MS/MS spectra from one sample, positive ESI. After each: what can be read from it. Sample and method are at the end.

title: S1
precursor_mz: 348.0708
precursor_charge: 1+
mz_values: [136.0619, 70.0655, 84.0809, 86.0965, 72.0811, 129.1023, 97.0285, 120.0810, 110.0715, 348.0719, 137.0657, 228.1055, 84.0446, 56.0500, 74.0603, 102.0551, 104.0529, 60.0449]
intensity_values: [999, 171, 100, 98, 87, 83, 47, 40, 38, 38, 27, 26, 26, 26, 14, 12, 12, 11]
label: ["C5H6N5+", "C4H8N+", "C5H10N+", "C5H12N+", "C4H10N+", "C6H13N2O+", "C5H5O2+", "C8H10N+", null, "precursor", null, null, null, null, null, null, null, null]
Assignment: [M+H]+ of C10H14N5O7P; best candidate, uncertain: adenosine 5'-monophosphate, Nc1ncnc2c1ncn2C1OC(COP(=O)(O)O)C(O)C1O. Likely class: Purine nucleotides. RT = 137 s.
Candidates for C10H14N5O7P [M+H]+, with the chance of each: adenosine 5'-monophosphate, Nc1ncnc2c1ncn2C1OC(COP(=O)(O)O)C(O)C1O (62%) | 2'-Adenylic acid, Nc1ncnc2c1ncn2C1OC(CO)C(O)C1OP(=O)(O)O (3%) | other (35%)

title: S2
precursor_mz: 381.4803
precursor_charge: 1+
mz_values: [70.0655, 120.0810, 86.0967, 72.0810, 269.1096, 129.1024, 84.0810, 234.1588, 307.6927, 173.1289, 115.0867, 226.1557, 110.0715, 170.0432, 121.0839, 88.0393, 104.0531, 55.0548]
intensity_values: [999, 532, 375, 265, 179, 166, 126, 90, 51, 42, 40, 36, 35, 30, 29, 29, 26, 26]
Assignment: Fragments with one fitting formula: 129.1024 C6H13N2O+, 120.0810 C8H10N+, 86.0967 C5H12N+, 84.0810 C5H10N+, 72.0810 C4H10N+, 70.0655 C4H8N+. Often a marker: 120.0810 (phenylalanine immonium), 86.0967 (leucine or isoleucine immonium), 70.0655 (proline immonium); isomers are possible. RT = 171 s

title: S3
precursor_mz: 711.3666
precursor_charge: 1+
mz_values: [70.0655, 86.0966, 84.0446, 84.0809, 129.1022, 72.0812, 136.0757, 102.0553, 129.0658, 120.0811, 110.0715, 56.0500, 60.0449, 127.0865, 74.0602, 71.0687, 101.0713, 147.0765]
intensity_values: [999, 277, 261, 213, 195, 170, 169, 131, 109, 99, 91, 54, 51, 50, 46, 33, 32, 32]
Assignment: Fragments with one fitting formula: 136.0757 C8H10NO+, 129.1022 C6H13N2O+, 129.0658 C5H9N2O2+, 120.0811 C8H10N+, 110.0715 C5H8N3+, 102.0553 C4H8NO2+, 86.0966 C5H12N+, 84.0809 C5H10N+, 84.0446 C4H6NO+, 72.0812 C4H10N+, 70.0655 C4H8N+, 60.0449 C2H6NO+, 56.0500 C3H6N+. Often a marker: 136.0757 (tyrosine immonium), 86.0966 (leucine or isoleucine immonium), 84.0809 (lysine or pipecolate immonium); isomers are possible. RT = 173 s

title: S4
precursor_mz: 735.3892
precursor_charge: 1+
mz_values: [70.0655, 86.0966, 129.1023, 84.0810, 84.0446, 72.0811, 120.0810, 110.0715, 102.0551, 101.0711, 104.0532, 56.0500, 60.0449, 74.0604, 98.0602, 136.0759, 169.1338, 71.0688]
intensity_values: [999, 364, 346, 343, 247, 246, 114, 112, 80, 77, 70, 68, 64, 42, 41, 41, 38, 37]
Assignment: Fragments with one fitting formula: 129.1023 C6H13N2O+, 120.0810 C8H10N+, 110.0715 C5H8N3+, 102.0551 C4H8NO2+, 101.0711 C4H9N2O+, 86.0966 C5H12N+, 84.0810 C5H10N+, 84.0446 C4H6NO+, 72.0811 C4H10N+, 70.0655 C4H8N+, 60.0449 C2H6NO+, 56.0500 C3H6N+. Often a marker: 86.0966 (leucine or isoleucine immonium), 84.0810 (lysine or pipecolate immonium), 84.0446 (glutamate or glutamine fragment); isomers are possible. RT = 175 s

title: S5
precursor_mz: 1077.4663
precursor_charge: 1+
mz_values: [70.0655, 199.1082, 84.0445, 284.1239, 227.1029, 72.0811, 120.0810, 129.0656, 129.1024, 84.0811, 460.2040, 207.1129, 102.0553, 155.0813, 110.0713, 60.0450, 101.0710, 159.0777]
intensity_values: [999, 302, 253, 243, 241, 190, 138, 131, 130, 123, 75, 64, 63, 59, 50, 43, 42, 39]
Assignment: Fragments with one fitting formula: 129.1024 C6H13N2O+, 129.0656 C5H9N2O2+, 120.0810 C8H10N+, 102.0553 C4H8NO2+, 84.0811 C5H10N+, 84.0445 C4H6NO+, 72.0811 C4H10N+, 70.0655 C4H8N+. Often a marker: 84.0445 (glutamate or glutamine fragment), 70.0655 (proline immonium); isomers are possible. RT = 181 s

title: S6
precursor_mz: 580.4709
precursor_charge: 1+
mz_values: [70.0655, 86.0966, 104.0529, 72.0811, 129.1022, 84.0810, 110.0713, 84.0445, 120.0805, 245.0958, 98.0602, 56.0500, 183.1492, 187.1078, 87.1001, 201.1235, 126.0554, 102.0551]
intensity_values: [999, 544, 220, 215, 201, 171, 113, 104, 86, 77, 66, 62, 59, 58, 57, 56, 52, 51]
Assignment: Fragments with one fitting formula: 129.1022 C6H13N2O+, 126.0554 C6H8NO2+, 120.0805 C8H10N+, 110.0713 C5H8N3+, 102.0551 C4H8NO2+, 98.0602 C5H8NO+, 86.0966 C5H12N+, 84.0810 C5H10N+, 84.0445 C4H6NO+, 72.0811 C4H10N+, 70.0655 C4H8N+, 56.0500 C3H6N+. Often a marker: 86.0966 (leucine or isoleucine immonium), 84.0810 (lysine or pipecolate immonium), 70.0655 (proline immonium); isomers are possible. RT = 183 s

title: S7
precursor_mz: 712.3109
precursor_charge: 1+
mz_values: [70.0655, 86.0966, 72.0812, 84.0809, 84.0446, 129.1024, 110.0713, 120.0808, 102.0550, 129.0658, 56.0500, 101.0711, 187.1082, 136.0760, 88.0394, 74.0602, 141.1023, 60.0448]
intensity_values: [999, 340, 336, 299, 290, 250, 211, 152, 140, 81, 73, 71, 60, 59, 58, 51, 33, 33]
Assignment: Fragments with one fitting formula: 136.0760 C8H10NO+, 129.1024 C6H13N2O+, 129.0658 C5H9N2O2+, 120.0808 C8H10N+, 110.0713 C5H8N3+, 102.0550 C4H8NO2+, 101.0711 C4H9N2O+, 88.0394 C3H6NO2+, 86.0966 C5H12N+, 84.0809 C5H10N+, 84.0446 C4H6NO+, 74.0602 C3H8NO+, 72.0812 C4H10N+, 70.0655 C4H8N+, 56.0500 C3H6N+. Often a marker: 120.0808 (phenylalanine immonium), 110.0713 (histidine immonium), 86.0966 (leucine or isoleucine immonium); isomers are possible. RT = 184 s

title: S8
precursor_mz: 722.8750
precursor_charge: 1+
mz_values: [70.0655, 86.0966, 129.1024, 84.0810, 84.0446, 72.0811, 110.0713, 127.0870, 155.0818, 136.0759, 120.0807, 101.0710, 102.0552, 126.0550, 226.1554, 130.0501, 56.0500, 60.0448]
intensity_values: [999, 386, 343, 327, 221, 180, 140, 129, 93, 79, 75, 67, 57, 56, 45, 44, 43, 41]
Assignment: Fragments with one fitting formula: 155.0818 C7H11N2O2+, 136.0759 C8H10NO+, 129.1024 C6H13N2O+, 127.0870 C6H11N2O+, 126.0550 C6H8NO2+, 120.0807 C8H10N+, 110.0713 C5H8N3+, 102.0552 C4H8NO2+, 101.0710 C4H9N2O+, 86.0966 C5H12N+, 84.0810 C5H10N+, 84.0446 C4H6NO+, 72.0811 C4H10N+, 70.0655 C4H8N+. Often a marker: 86.0966 (leucine or isoleucine immonium), 84.0810 (lysine or pipecolate immonium), 84.0446 (glutamate or glutamine fragment); isomers are possible. RT = 186 s

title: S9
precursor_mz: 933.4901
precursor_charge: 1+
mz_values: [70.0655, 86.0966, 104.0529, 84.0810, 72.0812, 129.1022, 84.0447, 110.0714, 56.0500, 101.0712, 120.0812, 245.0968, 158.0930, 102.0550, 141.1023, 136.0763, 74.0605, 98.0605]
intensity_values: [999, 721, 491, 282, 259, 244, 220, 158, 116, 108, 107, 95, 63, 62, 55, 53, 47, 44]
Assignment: Fragments with one fitting formula: 141.1023 C7H13N2O+, 136.0763 C8H10NO+, 129.1022 C6H13N2O+, 120.0812 C8H10N+, 110.0714 C5H8N3+, 102.0550 C4H8NO2+, 101.0712 C4H9N2O+, 86.0966 C5H12N+, 84.0810 C5H10N+, 84.0447 C4H6NO+, 72.0812 C4H10N+, 70.0655 C4H8N+, 56.0500 C3H6N+. Often a marker: 110.0714 (histidine immonium), 86.0966 (leucine or isoleucine immonium), 84.0810 (lysine or pipecolate immonium); isomers are possible. RT = 192 s

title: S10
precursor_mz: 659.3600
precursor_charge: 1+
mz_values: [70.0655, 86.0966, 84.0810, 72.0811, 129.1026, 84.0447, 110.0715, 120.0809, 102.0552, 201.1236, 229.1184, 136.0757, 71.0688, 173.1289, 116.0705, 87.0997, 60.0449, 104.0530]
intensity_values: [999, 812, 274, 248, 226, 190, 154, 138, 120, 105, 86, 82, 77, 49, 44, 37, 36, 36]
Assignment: Fragments with one fitting formula: 136.0757 C8H10NO+, 129.1026 C6H13N2O+, 120.0809 C8H10N+, 110.0715 C5H8N3+, 102.0552 C4H8NO2+, 86.0966 C5H12N+, 84.0810 C5H10N+, 84.0447 C4H6NO+, 72.0811 C4H10N+, 70.0655 C4H8N+. Often a marker: 110.0715 (histidine immonium), 86.0966 (leucine or isoleucine immonium), 84.0810 (lysine or pipecolate immonium); isomers are possible. RT = 195 s

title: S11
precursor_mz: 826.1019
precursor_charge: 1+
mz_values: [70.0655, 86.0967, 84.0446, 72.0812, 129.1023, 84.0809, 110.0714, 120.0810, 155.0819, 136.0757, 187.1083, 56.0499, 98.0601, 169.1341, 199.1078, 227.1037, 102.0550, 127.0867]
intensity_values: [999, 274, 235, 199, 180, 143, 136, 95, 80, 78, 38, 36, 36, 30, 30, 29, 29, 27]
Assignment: Fragments with one fitting formula: 155.0819 C7H11N2O2+, 136.0757 C8H10NO+, 129.1023 C6H13N2O+, 120.0810 C8H10N+, 110.0714 C5H8N3+, 86.0967 C5H12N+, 84.0809 C5H10N+, 84.0446 C4H6NO+, 72.0812 C4H10N+, 70.0655 C4H8N+. Often a marker: 86.0967 (leucine or isoleucine immonium), 84.0446 (glutamate or glutamine fragment), 70.0655 (proline immonium); isomers are possible. RT = 197 s

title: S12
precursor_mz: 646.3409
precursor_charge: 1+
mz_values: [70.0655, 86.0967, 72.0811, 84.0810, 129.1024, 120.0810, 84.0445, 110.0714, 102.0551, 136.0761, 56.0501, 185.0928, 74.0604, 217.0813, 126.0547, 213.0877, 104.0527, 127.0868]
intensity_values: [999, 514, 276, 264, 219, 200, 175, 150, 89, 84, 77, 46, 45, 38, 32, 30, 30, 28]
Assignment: Fragments with one fitting formula: 136.0761 C8H10NO+, 129.1024 C6H13N2O+, 120.0810 C8H10N+, 110.0714 C5H8N3+, 102.0551 C4H8NO2+, 86.0967 C5H12N+, 84.0810 C5H10N+, 84.0445 C4H6NO+, 72.0811 C4H10N+, 70.0655 C4H8N+, 56.0501 C3H6N+. Often a marker: 120.0810 (phenylalanine immonium), 110.0714 (histidine immonium), 86.0967 (leucine or isoleucine immonium); isomers are possible. RT = 198 s

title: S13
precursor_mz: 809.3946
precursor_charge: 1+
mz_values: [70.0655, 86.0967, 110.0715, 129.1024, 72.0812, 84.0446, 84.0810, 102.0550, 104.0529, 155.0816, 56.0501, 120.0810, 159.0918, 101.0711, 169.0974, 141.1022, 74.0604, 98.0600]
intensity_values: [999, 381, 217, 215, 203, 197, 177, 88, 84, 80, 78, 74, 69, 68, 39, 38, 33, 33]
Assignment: Fragments with one fitting formula: 159.0918 C10H11N2+, 155.0816 C7H11N2O2+, 129.1024 C6H13N2O+, 120.0810 C8H10N+, 110.0715 C5H8N3+, 102.0550 C4H8NO2+, 101.0711 C4H9N2O+, 86.0967 C5H12N+, 84.0810 C5H10N+, 84.0446 C4H6NO+, 72.0812 C4H10N+, 70.0655 C4H8N+, 56.0501 C3H6N+. Often a marker: 110.0715 (histidine immonium), 86.0967 (leucine or isoleucine immonium), 84.0810 (lysine or pipecolate immonium); isomers are possible. RT = 199 s

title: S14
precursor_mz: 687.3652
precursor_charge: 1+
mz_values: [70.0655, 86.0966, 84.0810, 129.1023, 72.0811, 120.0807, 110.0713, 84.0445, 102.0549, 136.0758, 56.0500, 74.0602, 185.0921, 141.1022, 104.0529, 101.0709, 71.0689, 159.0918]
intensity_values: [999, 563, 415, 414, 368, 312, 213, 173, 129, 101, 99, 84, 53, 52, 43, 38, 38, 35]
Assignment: Fragments with one fitting formula: 141.1022 C7H13N2O+, 136.0758 C8H10NO+, 129.1023 C6H13N2O+, 120.0807 C8H10N+, 110.0713 C5H8N3+, 102.0549 C4H8NO2+, 86.0966 C5H12N+, 84.0810 C5H10N+, 84.0445 C4H6NO+, 74.0602 C3H8NO+, 72.0811 C4H10N+, 70.0655 C4H8N+, 56.0500 C3H6N+. Often a marker: 120.0807 (phenylalanine immonium), 110.0713 (histidine immonium), 86.0966 (leucine or isoleucine immonium); isomers are possible. RT = 213 s

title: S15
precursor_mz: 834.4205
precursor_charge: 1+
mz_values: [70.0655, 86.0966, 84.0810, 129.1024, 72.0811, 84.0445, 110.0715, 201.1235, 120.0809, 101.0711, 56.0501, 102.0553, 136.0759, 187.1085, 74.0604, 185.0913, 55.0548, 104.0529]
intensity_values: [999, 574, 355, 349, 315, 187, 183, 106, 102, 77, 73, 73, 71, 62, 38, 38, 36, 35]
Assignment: Fragments with one fitting formula: 136.0759 C8H10NO+, 129.1024 C6H13N2O+, 120.0809 C8H10N+, 110.0715 C5H8N3+, 102.0553 C4H8NO2+, 101.0711 C4H9N2O+, 86.0966 C5H12N+, 84.0810 C5H10N+, 84.0445 C4H6NO+, 72.0811 C4H10N+, 70.0655 C4H8N+, 56.0501 C3H6N+. Often a marker: 110.0715 (histidine immonium), 86.0966 (leucine or isoleucine immonium), 84.0810 (lysine or pipecolate immonium); isomers are possible. RT = 214 s

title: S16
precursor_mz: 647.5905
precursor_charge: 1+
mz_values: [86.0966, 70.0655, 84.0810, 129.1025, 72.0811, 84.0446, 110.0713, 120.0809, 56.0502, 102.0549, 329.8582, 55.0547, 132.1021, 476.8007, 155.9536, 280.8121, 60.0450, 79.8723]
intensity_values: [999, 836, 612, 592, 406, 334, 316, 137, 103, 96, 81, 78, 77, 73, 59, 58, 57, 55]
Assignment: Fragments with one fitting formula: 132.1021 C6H14NO2+, 129.1025 C6H13N2O+, 120.0809 C8H10N+, 110.0713 C5H8N3+, 102.0549 C4H8NO2+, 86.0966 C5H12N+, 84.0810 C5H10N+, 84.0446 C4H6NO+, 72.0811 C4H10N+, 70.0655 C4H8N+, 60.0450 C2H6NO+, 56.0502 C3H6N+, 55.0547 C4H7+. Often a marker: 110.0713 (histidine immonium), 86.0966 (leucine or isoleucine immonium), 84.0810 (lysine or pipecolate immonium); isomers are possible. RT = 222 s

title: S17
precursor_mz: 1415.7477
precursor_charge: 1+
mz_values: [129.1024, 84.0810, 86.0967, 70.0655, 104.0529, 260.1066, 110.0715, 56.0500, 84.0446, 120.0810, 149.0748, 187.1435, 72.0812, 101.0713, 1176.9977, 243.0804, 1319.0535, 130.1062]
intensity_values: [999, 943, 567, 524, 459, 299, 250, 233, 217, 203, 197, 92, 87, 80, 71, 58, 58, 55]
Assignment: Fragments with one fitting formula: 129.1024 C6H13N2O+, 120.0810 C8H10N+, 110.0715 C5H8N3+, 101.0713 C4H9N2O+, 86.0967 C5H12N+, 84.0810 C5H10N+, 84.0446 C4H6NO+, 72.0812 C4H10N+, 70.0655 C4H8N+, 56.0500 C3H6N+. Often a marker: 120.0810 (phenylalanine immonium), 110.0715 (histidine immonium), 86.0967 (leucine or isoleucine immonium); isomers are possible. RT = 222 s

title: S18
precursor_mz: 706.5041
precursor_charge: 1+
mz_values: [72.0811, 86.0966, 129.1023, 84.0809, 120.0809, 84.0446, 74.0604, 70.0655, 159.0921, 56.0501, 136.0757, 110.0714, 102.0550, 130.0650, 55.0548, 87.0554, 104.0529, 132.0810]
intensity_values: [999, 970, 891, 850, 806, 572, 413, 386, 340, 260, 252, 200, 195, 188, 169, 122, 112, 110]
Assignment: Fragments with one fitting formula: 159.0921 C10H11N2+, 136.0757 C8H10NO+, 132.0810 C9H10N+, 130.0650 C9H8N+, 129.1023 C6H13N2O+, 120.0809 C8H10N+, 110.0714 C5H8N3+, 102.0550 C4H8NO2+, 87.0554 C3H7N2O+, 86.0966 C5H12N+, 84.0809 C5H10N+, 84.0446 C4H6NO+, 74.0604 C3H8NO+, 72.0811 C4H10N+, 70.0655 C4H8N+, 56.0501 C3H6N+, 55.0548 C4H7+. Often a marker: 159.0921 (tryptophan immonium), 136.0757 (tyrosine immonium), 130.0650 (indole methylene); isomers are possible. RT = 232 s

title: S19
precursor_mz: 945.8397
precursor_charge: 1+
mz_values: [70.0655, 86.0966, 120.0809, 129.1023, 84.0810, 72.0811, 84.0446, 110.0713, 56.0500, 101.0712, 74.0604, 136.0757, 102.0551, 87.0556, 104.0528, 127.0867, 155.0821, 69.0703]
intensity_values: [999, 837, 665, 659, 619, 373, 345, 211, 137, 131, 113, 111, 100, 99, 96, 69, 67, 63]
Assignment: Fragments with one fitting formula: 155.0821 C7H11N2O2+, 136.0757 C8H10NO+, 129.1023 C6H13N2O+, 127.0867 C6H11N2O+, 120.0809 C8H10N+, 110.0713 C5H8N3+, 102.0551 C4H8NO2+, 101.0712 C4H9N2O+, 87.0556 C3H7N2O+, 86.0966 C5H12N+, 84.0810 C5H10N+, 84.0446 C4H6NO+, 74.0604 C3H8NO+, 72.0811 C4H10N+, 70.0655 C4H8N+, 69.0703 C5H9+, 56.0500 C3H6N+. Often a marker: 120.0809 (phenylalanine immonium), 110.0713 (histidine immonium), 86.0966 (leucine or isoleucine immonium); isomers are possible. RT = 240 s

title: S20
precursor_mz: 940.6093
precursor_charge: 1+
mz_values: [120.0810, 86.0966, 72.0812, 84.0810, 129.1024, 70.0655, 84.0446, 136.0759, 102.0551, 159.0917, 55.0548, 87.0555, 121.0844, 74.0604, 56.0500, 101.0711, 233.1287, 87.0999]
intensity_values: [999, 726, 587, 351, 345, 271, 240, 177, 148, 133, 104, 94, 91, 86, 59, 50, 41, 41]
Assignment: Fragments with one fitting formula: 159.0917 C10H11N2+, 136.0759 C8H10NO+, 129.1024 C6H13N2O+, 120.0810 C8H10N+, 102.0551 C4H8NO2+, 101.0711 C4H9N2O+, 87.0555 C3H7N2O+, 86.0966 C5H12N+, 84.0810 C5H10N+, 84.0446 C4H6NO+, 74.0604 C3H8NO+, 72.0812 C4H10N+, 70.0655 C4H8N+, 56.0500 C3H6N+, 55.0548 C4H7+. Often a marker: 136.0759 (tyrosine immonium), 120.0810 (phenylalanine immonium), 86.0966 (leucine or isoleucine immonium); isomers are possible. RT = 247 s

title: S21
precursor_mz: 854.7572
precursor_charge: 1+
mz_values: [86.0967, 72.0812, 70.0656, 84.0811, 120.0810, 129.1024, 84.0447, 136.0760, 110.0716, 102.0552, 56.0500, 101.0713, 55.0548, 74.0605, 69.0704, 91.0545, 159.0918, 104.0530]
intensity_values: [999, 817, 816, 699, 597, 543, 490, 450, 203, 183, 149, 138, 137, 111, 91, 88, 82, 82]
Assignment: Fragments with one fitting formula: 159.0918 C10H11N2+, 136.0760 C8H10NO+, 129.1024 C6H13N2O+, 120.0810 C8H10N+, 110.0716 C5H8N3+, 102.0552 C4H8NO2+, 101.0713 C4H9N2O+, 91.0545 C7H7+, 86.0967 C5H12N+, 84.0811 C5H10N+, 84.0447 C4H6NO+, 74.0605 C3H8NO+, 72.0812 C4H10N+, 70.0656 C4H8N+, 69.0704 C5H9+, 56.0500 C3H6N+, 55.0548 C4H7+. Often a marker: 136.0760 (tyrosine immonium), 120.0810 (phenylalanine immonium), 110.0716 (histidine immonium); isomers are possible. RT = 260 s

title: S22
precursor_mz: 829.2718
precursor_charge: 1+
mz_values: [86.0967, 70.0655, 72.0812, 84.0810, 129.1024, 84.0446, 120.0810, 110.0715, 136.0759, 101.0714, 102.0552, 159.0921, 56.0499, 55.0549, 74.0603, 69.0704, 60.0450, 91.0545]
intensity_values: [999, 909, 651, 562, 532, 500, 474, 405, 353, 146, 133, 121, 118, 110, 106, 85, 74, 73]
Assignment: Fragments with one fitting formula: 159.0921 C10H11N2+, 136.0759 C8H10NO+, 129.1024 C6H13N2O+, 120.0810 C8H10N+, 110.0715 C5H8N3+, 102.0552 C4H8NO2+, 101.0714 C4H9N2O+, 91.0545 C7H7+, 86.0967 C5H12N+, 84.0810 C5H10N+, 84.0446 C4H6NO+, 74.0603 C3H8NO+, 72.0812 C4H10N+, 70.0655 C4H8N+, 69.0704 C5H9+, 60.0450 C2H6NO+, 56.0499 C3H6N+, 55.0549 C4H7+. Often a marker: 136.0759 (tyrosine immonium), 120.0810 (phenylalanine immonium), 110.0715 (histidine immonium); isomers are possible. RT = 262 s

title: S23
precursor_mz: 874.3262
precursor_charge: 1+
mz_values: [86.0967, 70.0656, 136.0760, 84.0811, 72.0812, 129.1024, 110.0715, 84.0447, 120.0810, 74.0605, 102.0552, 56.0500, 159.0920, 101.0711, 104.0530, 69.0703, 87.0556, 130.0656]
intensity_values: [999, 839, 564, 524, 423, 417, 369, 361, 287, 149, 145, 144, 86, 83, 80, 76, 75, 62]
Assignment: Fragments with one fitting formula: 159.0920 C10H11N2+, 136.0760 C8H10NO+, 130.0656 C9H8N+, 129.1024 C6H13N2O+, 120.0810 C8H10N+, 110.0715 C5H8N3+, 102.0552 C4H8NO2+, 101.0711 C4H9N2O+, 87.0556 C3H7N2O+, 86.0967 C5H12N+, 84.0811 C5H10N+, 84.0447 C4H6NO+, 74.0605 C3H8NO+, 72.0812 C4H10N+, 70.0656 C4H8N+, 69.0703 C5H9+, 56.0500 C3H6N+. Often a marker: 136.0760 (tyrosine immonium), 120.0810 (phenylalanine immonium), 110.0715 (histidine immonium); isomers are possible. RT = 267 s

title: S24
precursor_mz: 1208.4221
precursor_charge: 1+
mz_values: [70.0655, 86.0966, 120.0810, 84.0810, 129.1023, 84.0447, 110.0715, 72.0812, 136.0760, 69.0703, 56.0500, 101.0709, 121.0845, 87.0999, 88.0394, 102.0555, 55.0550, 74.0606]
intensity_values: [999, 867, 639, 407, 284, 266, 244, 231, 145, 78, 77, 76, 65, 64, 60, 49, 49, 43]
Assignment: Fragments with one fitting formula: 136.0760 C8H10NO+, 129.1023 C6H13N2O+, 120.0810 C8H10N+, 110.0715 C5H8N3+, 101.0709 C4H9N2O+, 88.0394 C3H6NO2+, 86.0966 C5H12N+, 84.0810 C5H10N+, 84.0447 C4H6NO+, 72.0812 C4H10N+, 70.0655 C4H8N+, 69.0703 C5H9+, 56.0500 C3H6N+. Often a marker: 120.0810 (phenylalanine immonium), 110.0715 (histidine immonium), 86.0966 (leucine or isoleucine immonium); isomers are possible. RT = 272 s

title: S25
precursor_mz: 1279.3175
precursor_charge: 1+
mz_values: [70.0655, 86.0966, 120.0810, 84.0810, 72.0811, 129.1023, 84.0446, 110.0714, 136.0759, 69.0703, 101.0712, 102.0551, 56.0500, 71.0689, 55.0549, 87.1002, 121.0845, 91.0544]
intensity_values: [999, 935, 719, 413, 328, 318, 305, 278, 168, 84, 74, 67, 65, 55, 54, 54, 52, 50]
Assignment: Fragments with one fitting formula: 136.0759 C8H10NO+, 129.1023 C6H13N2O+, 120.0810 C8H10N+, 110.0714 C5H8N3+, 102.0551 C4H8NO2+, 101.0712 C4H9N2O+, 91.0544 C7H7+, 86.0966 C5H12N+, 84.0810 C5H10N+, 84.0446 C4H6NO+, 72.0811 C4H10N+, 70.0655 C4H8N+, 69.0703 C5H9+, 56.0500 C3H6N+, 55.0549 C4H7+. Often a marker: 136.0759 (tyrosine immonium), 120.0810 (phenylalanine immonium), 110.0714 (histidine immonium); isomers are possible. RT = 273 s
